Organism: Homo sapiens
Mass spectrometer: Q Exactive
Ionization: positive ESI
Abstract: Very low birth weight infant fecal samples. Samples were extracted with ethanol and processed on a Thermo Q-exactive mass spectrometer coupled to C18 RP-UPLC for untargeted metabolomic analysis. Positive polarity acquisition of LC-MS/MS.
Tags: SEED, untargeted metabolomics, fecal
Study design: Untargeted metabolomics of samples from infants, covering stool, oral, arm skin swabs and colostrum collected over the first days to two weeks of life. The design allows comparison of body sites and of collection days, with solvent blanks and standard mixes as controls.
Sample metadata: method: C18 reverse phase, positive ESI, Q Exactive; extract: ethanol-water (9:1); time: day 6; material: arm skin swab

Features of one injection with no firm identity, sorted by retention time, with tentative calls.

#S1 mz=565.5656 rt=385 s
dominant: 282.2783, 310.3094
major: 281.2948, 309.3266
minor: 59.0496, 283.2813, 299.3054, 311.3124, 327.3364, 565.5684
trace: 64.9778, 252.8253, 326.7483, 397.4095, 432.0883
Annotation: [M+H]+ of C36H72N2O2; probably N-[2-(hexadecanoylamino)ethyl]octadecanamide, CCCCCCCCCCCCCCCCCC(=O)NCCNC(=O)CCCCCCCCCCCCCCC or a near isomer. Class: Fatty Acyls.
Annotated peaks: 59.0496 C3H7O+ | 281.2948 C18H37N2+ | 282.2783 C18H36NO+ | 299.3054 C18H39N2O+ | 309.3266 C20H41N2+ | 310.3094 C20H40NO+ | 327.3364 C20H43N2O+ | 565.5684 precursor
Candidates for C36H72N2O2 [M+H]+, with the chance of each: N-[2-(hexadecanoylamino)ethyl]octadecanamide, CCCCCCCCCCCCCCCCCC(=O)NCCNC(=O)CCCCCCCCCCCCCCC 73% | other 27%

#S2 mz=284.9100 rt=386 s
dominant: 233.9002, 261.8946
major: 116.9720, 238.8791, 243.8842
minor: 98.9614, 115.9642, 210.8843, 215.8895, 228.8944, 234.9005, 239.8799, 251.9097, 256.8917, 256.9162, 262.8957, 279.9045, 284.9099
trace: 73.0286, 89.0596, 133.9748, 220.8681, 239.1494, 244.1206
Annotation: Reads as inorganic or metal-containing ion.

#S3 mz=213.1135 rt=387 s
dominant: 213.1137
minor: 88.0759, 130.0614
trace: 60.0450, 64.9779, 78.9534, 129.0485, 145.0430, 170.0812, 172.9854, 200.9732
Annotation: Ion formula probably C12H13N4+. This ion alone may not settle the call.

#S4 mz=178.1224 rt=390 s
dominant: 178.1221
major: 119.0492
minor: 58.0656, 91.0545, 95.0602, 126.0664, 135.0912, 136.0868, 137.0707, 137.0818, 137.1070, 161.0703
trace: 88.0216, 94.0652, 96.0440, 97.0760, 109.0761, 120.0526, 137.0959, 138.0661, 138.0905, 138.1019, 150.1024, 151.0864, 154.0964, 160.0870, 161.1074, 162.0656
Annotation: Likely formula C11H16NO ([M]+, ion C11H16NO+). This scan alone may not settle the call.
Annotated peaks: 58.0656 C3H8N+ | 91.0545 C7H7+ (C4H9NO lost) | 94.0652 C6H8N+ (C5H8O lost) | 119.0492 C8H7O+ (C3H9N lost) | 178.1221 precursor
Candidates for C11H16NO [M]+, with the chance of each: trimethyl(phenacyl)azanium, C[N+](C)(C)CC(=O)c1ccccc1 29% | (3-formylphenyl)methyl-trimethylazanium, C[N+](C)(C)Cc1cccc(C=O)c1 4% | (2-formylphenyl)methyl-trimethylazanium, C[N+](C)(C)Cc1ccccc1C=O 3% | other 64%

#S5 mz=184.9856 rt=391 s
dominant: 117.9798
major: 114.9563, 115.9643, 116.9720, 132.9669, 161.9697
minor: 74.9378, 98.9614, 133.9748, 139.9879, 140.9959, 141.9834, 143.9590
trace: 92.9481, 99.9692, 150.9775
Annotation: Reads as inorganic or metal-containing ion.

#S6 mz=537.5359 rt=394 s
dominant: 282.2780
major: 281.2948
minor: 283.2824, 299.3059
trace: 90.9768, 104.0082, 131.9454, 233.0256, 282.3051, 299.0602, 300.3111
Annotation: Tentatively N-[2-(hexadecanoylamino)ethyl]hexadecanamide, CCCCCCCCCCCCCCCC(=O)NCCNC(=O)CCCCCCCCCCCCCCC or a related isomer (C34H68N2O2, [M+H]+). Class: Fatty Acyls.
Annotated peaks: 281.2948 C18H37N2+ | 282.2780 C18H36NO+ | 299.3059 C18H39N2O+
Candidates for C34H68N2O2 [M+H]+, with the chance of each: N-[2-(hexadecanoylamino)ethyl]hexadecanamide, CCCCCCCCCCCCCCCC(=O)NCCNC(=O)CCCCCCCCCCCCCCC 67% | other 33%

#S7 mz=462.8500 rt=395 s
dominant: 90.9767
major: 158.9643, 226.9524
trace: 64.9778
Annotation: Probably not a sample metabolite as such: salt cluster ion, C4H8O10Cl2Na6K+.

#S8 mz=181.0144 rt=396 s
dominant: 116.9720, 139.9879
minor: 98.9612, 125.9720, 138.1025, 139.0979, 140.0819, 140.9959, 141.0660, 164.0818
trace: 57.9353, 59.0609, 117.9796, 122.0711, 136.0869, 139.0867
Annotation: Probably not a sample metabolite as such: nickel adduct ion, NiC6H9N3+.
